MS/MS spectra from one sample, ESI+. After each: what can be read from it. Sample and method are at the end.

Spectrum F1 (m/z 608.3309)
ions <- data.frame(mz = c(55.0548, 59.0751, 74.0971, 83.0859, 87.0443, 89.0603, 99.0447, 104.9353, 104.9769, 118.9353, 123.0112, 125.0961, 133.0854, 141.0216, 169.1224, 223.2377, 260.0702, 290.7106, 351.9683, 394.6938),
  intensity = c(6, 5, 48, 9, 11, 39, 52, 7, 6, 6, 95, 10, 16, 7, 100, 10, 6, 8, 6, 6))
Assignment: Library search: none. No formula scored well. By mass alone: 169.1224 C10H17O2+, 125.0961 C8H13O+, 89.0603 C4H9O2+, 87.0443 C4H7O2+, 83.0859 C6H11+. Possible markers: 89.0603 (polyethylene glycol unit). Retention 6.4 min.

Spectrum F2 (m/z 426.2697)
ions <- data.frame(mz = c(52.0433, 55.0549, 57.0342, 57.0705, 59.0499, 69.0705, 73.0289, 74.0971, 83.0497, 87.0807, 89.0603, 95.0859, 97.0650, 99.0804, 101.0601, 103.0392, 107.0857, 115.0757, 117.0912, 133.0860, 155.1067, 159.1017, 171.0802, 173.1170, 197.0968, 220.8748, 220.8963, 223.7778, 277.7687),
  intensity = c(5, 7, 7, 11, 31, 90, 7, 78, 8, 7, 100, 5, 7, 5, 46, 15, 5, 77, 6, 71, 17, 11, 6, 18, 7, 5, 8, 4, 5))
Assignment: Tentative composition C19H40NO9+. This spectrum alone may not be enough to confirm it. (p = 0.64). Retention 6.6 min.
Fragment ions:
m/z 55.0549 C4H7+
m/z 57.0342 C3H5O+
m/z 57.0705 C4H9+
m/z 59.0499 C3H7O+
m/z 69.0705 C5H9+
m/z 73.0289 C3H5O2+
m/z 83.0497 C5H7O+
m/z 87.0807 C5H11O+
m/z 89.0603 C4H9O2+
m/z 95.0859 C7H11+
m/z 97.0650 C6H9O+
m/z 99.0804 C6H11O+
m/z 101.0601 C5H9O2+
m/z 103.0392 C4H7O3+
m/z 107.0857 C8H11+
m/z 115.0757 C6H11O2+
m/z 117.0912 C6H13O2+
m/z 133.0860 C6H13O3+
m/z 155.1067 C9H15O2+
m/z 159.1017 C8H15O3+
m/z 171.0802 C12H11O+
m/z 173.1170 C9H17O3+
m/z 197.0968 C14H13O+

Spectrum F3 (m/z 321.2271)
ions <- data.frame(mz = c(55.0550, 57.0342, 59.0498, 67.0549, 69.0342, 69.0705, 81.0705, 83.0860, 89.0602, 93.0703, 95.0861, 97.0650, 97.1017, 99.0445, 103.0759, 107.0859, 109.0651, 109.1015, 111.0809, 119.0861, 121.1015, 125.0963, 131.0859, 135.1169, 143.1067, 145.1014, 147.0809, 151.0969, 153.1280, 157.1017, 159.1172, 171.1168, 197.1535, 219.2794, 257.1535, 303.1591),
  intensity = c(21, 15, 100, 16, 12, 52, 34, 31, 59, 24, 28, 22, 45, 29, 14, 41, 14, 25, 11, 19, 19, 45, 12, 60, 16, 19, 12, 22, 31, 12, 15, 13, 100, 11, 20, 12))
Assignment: Tentative composition C16H33O6+. (p = 0.65). Retention 6.6 min.
Fragment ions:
m/z 55.0550 C4H7+
m/z 57.0342 C3H5O+
m/z 59.0498 C3H7O+
m/z 67.0549 C5H7+
m/z 69.0342 C4H5O+
m/z 69.0705 C5H9+
m/z 81.0705 C6H9+
m/z 83.0860 C6H11+
m/z 89.0602 C4H9O2+
m/z 93.0703 C7H9+
m/z 95.0861 C7H11+
m/z 97.0650 C6H9O+
m/z 97.1017 C7H13+
m/z 99.0445 C5H7O2+
m/z 103.0759 C5H11O2+
m/z 107.0859 C8H11+
m/z 109.0651 C7H9O+
m/z 109.1015 C8H13+
m/z 111.0809 C7H11O+
m/z 119.0861 C9H11+
m/z 121.1015 C9H13+
m/z 125.0963 C8H13O+ (C8H20O5 lost)
m/z 131.0859 C10H11+ (C6H22O6 lost)
m/z 135.1169 C10H15+ (C6H18O6 lost)
m/z 143.1067 C8H15O2+ (C8H18O4 lost)
m/z 145.1014 C11H13+ (C5H20O6 lost)
m/z 147.0809 C10H11O+ (C6H22O5 lost)
m/z 151.0969 C6H15O4+ (C10H18O2 lost)
m/z 153.1280 C10H17O+ (C6H16O5 lost)
m/z 157.1017 C12H13+ (C4H20O6 lost)
m/z 159.1172 C12H15+ (C4H18O6 lost)
m/z 171.1168 C13H15+ (C3H18O6 lost)

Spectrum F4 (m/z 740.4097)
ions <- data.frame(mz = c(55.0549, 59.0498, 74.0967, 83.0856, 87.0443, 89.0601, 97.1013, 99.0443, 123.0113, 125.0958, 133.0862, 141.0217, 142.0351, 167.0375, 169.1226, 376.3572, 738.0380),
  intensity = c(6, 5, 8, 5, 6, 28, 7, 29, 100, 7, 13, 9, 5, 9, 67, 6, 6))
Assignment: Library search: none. No formula scored well. By mass alone: 169.1226 C10H17O2+, 133.0862 C6H13O3+, 99.0443 C5H7O2+, 97.1013 C7H13+, 89.0601 C4H9O2+, 87.0443 C4H7O2+, 83.0856 C6H11+, 74.0967 C4H12N+. Possible markers: 89.0601 (polyethylene glycol unit). Retention 6.7 min.

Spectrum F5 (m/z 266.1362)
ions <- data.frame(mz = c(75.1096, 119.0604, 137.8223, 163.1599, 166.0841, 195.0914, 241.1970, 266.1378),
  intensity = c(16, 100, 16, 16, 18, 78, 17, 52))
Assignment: The ion is C12H21NNaO4+. This ion alone may not settle the call. Retention 6.7 min.

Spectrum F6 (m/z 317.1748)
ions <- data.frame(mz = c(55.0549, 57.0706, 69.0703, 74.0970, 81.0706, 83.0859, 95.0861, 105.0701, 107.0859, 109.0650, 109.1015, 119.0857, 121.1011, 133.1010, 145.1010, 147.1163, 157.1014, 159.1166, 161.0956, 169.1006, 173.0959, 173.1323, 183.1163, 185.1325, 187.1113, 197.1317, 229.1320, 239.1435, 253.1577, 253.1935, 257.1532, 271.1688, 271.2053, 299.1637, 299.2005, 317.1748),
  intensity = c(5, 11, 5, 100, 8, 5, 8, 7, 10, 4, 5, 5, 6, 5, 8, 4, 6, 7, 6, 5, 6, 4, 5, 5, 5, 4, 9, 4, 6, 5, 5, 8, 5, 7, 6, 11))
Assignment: The ion is C19H25O4+. Much of the strong signal is not assigned to this ion. Retention 6.8 min.

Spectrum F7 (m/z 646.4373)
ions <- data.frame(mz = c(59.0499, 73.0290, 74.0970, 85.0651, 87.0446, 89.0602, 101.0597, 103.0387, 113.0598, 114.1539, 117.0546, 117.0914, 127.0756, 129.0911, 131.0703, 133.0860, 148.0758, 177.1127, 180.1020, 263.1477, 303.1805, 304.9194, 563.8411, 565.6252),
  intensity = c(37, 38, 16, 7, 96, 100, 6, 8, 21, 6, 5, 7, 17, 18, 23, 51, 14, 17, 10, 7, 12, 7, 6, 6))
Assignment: C30H64NO13+; most likely C30H60O13 as [M+NH4]+. No structure assigned. (p = 0.87). Retention 6.8 min.
Fragment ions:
m/z 59.0499 C3H7O+
m/z 73.0290 C3H5O2+
m/z 85.0651 C5H9O+
m/z 87.0446 C4H7O2+
m/z 89.0602 C4H9O2+
m/z 101.0597 C5H9O2+
m/z 103.0387 C4H7O3+
m/z 113.0598 C6H9O2+
m/z 117.0546 C5H9O3+
m/z 117.0914 C6H13O2+
m/z 127.0756 C7H11O2+
m/z 129.0911 C7H13O2+
m/z 131.0703 C6H11O3+
m/z 133.0860 C6H13O3+
m/z 177.1127 C8H17O4+
m/z 180.1020 C10H14NO2+
m/z 303.1805 C15H27O6+
Ranked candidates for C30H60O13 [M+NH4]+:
C=CCOCCOCCOCCOCCOCCOCCOCCOCCOCCOCCOCCOCCOC(C)C (0.11)
OCCOCCOCCOCCOCCOCCOCCOCCOCCOCCOCCOCCOC1CCCCC1 (in silico) (0.05)
not listed (0.84)

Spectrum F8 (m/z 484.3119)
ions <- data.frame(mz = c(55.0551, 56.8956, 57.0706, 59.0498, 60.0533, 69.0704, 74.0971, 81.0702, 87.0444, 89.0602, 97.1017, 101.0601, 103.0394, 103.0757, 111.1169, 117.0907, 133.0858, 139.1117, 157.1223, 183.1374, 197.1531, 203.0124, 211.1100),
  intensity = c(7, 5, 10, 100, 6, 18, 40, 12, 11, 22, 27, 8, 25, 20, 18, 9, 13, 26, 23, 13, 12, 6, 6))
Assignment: Tentative composition C22H46NO10+. This spectrum alone may not be enough to confirm it. (p = 0.61). Retention 6.9 min.
Fragment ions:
m/z 55.0551 C4H7+
m/z 57.0706 C4H9+
m/z 59.0498 C3H7O+
m/z 69.0704 C5H9+
m/z 81.0702 C6H9+
m/z 87.0444 C4H7O2+
m/z 89.0602 C4H9O2+
m/z 97.1017 C7H13+
m/z 101.0601 C5H9O2+
m/z 103.0394 C4H7O3+
m/z 103.0757 C5H11O2+
m/z 111.1169 C8H15+
m/z 117.0907 C6H13O2+
m/z 133.0858 C6H13O3+
m/z 139.1117 C9H15O+
m/z 157.1223 C9H17O2+
m/z 183.1374 C11H19O2+
m/z 197.1531 C12H21O2+

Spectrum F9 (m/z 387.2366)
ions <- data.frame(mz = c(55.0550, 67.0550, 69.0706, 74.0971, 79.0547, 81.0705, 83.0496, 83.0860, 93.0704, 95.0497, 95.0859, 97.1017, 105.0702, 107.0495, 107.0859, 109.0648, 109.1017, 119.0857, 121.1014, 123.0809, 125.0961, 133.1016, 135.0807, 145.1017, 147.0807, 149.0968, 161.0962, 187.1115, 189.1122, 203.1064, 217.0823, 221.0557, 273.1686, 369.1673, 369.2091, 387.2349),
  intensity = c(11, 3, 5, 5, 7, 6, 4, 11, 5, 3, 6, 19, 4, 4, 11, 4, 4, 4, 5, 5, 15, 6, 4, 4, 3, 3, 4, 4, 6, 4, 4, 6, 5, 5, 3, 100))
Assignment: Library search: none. No formula scored well. By mass alone: 149.0968 C10H13O+, 145.1017 C11H13+, 135.0807 C9H11O+, 133.1016 C10H13+, 125.0961 C8H13O+, 123.0809 C8H11O+, 121.1014 C9H13+, 119.0857 C9H11+, 109.1017 C8H13+, 109.0648 C7H9O+, 107.0859 C8H11+, 107.0495 C7H7O+, 105.0702 C8H9+, 97.1017 C7H13+, 95.0859 C7H11+, 95.0497 C6H7O+, 93.0704 C7H9+, 83.0860 C6H11+, 83.0496 C5H7O+, 81.0705 C6H9+, 79.0547 C6H7+. Retention 6.9 min.

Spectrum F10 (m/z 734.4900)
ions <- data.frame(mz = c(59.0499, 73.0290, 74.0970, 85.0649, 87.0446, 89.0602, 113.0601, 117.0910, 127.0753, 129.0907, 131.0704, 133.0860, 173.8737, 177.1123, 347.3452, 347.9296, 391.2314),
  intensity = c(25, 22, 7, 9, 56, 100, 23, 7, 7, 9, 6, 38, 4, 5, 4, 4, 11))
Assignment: Tentative composition C34H72NO15+. This spectrum alone may not be enough to confirm it. (p = 0.57). Retention 6.9 min.
Fragment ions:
m/z 59.0499 C3H7O+
m/z 73.0290 C3H5O2+
m/z 85.0649 C5H9O+
m/z 87.0446 C4H7O2+
m/z 89.0602 C4H9O2+
m/z 113.0601 C6H9O2+
m/z 117.0910 C6H13O2+
m/z 127.0753 C7H11O2+
m/z 129.0907 C7H13O2+
m/z 131.0704 C6H11O3+
m/z 133.0860 C6H13O3+
m/z 177.1123 C8H17O4+
Ranked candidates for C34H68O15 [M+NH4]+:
CCCCCCCCOCCOCCOCCOCCOCCOCCOCCOCCOCCOCCOCCOCCOCC(=O)O (0.33)
not listed (0.67)

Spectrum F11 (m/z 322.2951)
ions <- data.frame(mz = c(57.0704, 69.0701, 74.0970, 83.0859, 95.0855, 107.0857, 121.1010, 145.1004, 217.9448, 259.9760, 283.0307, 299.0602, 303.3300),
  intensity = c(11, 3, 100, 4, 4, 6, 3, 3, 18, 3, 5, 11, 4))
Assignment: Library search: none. No formula scored well. By mass alone: 107.0857 C8H11+, 57.0704 C4H9+. Retention 7.2 min.

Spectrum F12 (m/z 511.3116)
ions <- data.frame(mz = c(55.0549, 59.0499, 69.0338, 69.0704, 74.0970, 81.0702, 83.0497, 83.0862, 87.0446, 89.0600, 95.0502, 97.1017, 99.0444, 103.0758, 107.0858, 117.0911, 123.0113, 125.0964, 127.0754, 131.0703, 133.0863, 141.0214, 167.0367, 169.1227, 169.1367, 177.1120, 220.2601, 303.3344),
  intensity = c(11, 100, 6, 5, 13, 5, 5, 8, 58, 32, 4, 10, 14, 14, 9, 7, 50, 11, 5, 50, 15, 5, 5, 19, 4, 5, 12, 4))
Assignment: Tentative composition C24H47O11+. (p = 0.56). Retention 7.2 min.
Fragment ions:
m/z 55.0549 C4H7+
m/z 59.0499 C3H7O+
m/z 69.0338 C4H5O+
m/z 69.0704 C5H9+
m/z 81.0702 C6H9+
m/z 83.0497 C5H7O+
m/z 83.0862 C6H11+
m/z 87.0446 C4H7O2+
m/z 89.0600 C4H9O2+
m/z 95.0502 C6H7O+
m/z 97.1017 C7H13+
m/z 99.0444 C5H7O2+
m/z 103.0758 C5H11O2+
m/z 107.0858 C8H11+
m/z 117.0911 C6H13O2+
m/z 125.0964 C8H13O+
m/z 127.0754 C7H11O2+
m/z 131.0703 C6H11O3+
m/z 133.0863 C6H13O3+
m/z 169.1227 C10H17O2+
m/z 177.1120 C8H17O4+
Ranked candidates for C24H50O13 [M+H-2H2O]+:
dodecaethylene glycol, OCCOCCOCCOCCOCCOCCOCCOCCOCCOCCOCCOCCO (0.14)
not listed (0.86)

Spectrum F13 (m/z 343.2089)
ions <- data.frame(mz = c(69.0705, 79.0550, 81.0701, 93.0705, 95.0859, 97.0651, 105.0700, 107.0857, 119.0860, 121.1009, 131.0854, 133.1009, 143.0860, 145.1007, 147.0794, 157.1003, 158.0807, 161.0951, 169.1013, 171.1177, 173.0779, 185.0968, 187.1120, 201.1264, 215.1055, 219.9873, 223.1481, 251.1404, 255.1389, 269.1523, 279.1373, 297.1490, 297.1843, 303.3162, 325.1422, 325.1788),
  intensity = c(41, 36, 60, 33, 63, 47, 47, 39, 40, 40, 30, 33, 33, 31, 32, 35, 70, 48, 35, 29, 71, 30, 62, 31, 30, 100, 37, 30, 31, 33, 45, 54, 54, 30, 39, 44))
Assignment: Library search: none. No formula scored well. By mass alone: 169.1013 C13H13+, 143.0860 C11H11+, 133.1009 C10H13+, 131.0854 C10H11+, 121.1009 C9H13+, 119.0860 C9H11+, 107.0857 C8H11+, 105.0700 C8H9+, 97.0651 C6H9O+, 95.0859 C7H11+, 81.0701 C6H9+. Retention 7.3 min.

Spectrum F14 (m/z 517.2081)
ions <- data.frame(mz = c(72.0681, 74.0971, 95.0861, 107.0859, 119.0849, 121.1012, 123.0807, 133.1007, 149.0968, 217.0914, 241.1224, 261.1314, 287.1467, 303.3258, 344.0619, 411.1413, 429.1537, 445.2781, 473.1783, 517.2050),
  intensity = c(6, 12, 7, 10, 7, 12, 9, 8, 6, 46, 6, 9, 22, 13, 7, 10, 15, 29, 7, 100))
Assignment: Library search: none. No formula scored well. By mass alone: 149.0968 C10H13O+, 123.0807 C8H11O+, 121.1012 C9H13+, 107.0859 C8H11+, 95.0861 C7H11+. Retention 7.3 min.

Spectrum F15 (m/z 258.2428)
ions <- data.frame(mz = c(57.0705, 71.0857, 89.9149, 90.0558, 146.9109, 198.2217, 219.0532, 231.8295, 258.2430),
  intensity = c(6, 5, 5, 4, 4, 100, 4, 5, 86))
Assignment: Tentatively 3-(dodecylamino)propanoic acid, CCCCCCCCCCCCNCCC(=O)O or a related isomer (C15H31NO2, [M+H]+). Likely class: Carboxylic acids and derivatives. (p = 0.51). Retention 7.3 min.
Fragment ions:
m/z 57.0705 C4H9+
m/z 71.0857 C5H11+ (C10H21NO2 lost)
m/z 198.2217 C13H28N+ (C2H4O2 lost)
m/z 258.2430 C15H32NO2+ precursor
Ranked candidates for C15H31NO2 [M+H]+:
3-(dodecylamino)propanoic acid, CCCCCCCCCCCCNCCC(=O)O (0.51)
not listed (0.49)

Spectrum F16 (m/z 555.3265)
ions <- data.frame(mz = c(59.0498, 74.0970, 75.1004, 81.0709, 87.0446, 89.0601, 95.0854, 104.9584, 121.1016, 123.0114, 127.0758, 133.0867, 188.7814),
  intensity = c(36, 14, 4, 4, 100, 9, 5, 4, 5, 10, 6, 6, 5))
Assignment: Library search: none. No formula scored well. By mass alone: 127.0758 C7H11O2+, 89.0601 C4H9O2+, 87.0446 C4H7O2+. Retention 7.3 min.

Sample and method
Source given for the study: environmental samples
Acquired on: Q Exactive HF
Preparation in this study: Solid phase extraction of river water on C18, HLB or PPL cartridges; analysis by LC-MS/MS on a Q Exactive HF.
Extract: PPL solid phase extraction
Material: river water dissolved organic matter
Study: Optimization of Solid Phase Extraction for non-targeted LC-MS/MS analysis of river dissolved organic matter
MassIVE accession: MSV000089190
